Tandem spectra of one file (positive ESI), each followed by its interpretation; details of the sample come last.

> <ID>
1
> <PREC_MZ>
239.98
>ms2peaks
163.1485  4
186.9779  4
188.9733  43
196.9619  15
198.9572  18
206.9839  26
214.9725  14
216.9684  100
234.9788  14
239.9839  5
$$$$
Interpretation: Likely inorganic or metal-containing ion. (p = 0.80). Eluted at 485 s.

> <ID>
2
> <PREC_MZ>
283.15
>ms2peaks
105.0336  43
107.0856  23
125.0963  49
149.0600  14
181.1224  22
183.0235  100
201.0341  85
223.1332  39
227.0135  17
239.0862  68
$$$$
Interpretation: By mass alone: 107.0856 C8H11+. Eluted at 477 s.

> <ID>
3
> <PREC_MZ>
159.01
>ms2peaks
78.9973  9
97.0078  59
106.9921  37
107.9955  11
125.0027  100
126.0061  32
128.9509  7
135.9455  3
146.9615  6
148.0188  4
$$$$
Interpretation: Reads as calcium adduct ion (CaC6H5N3+). (p = 0.62). Eluted at 477 s.

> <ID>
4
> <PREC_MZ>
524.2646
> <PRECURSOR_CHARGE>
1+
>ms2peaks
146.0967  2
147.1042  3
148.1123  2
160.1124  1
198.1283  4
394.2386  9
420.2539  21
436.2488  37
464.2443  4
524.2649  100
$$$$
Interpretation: Unassigned. Eluted at 484 s.

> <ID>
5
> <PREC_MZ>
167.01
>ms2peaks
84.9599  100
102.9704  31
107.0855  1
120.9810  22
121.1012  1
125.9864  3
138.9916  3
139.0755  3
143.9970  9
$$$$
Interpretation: Reads as calcium adduct ion (CaC3H8N2O2Na+). (p = 0.86). Eluted at 487 s.

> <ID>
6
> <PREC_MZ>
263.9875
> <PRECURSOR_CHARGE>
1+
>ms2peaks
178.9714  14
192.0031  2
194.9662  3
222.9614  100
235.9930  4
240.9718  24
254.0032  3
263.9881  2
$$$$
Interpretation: Likely inorganic or metal-containing ion. (p = 0.80). Eluted at 487 s.

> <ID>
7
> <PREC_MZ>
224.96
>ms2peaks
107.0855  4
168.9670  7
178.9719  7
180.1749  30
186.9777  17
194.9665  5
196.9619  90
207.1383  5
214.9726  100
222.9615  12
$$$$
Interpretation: Likely inorganic or metal-containing ion. (p = 0.80). Eluted at 490 s.

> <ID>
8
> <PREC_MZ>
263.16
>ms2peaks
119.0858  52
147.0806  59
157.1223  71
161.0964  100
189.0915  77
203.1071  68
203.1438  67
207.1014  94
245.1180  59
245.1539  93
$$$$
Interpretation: Unassigned. Eluted at 489 s.

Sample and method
Study organism: Pseudonitzschia
Mass spectrometer: Q-Exactive
Setting: coastal seawater site
Material: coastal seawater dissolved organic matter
Extract: unfiltered
Data set: Pseudonitzschia Metabolomes
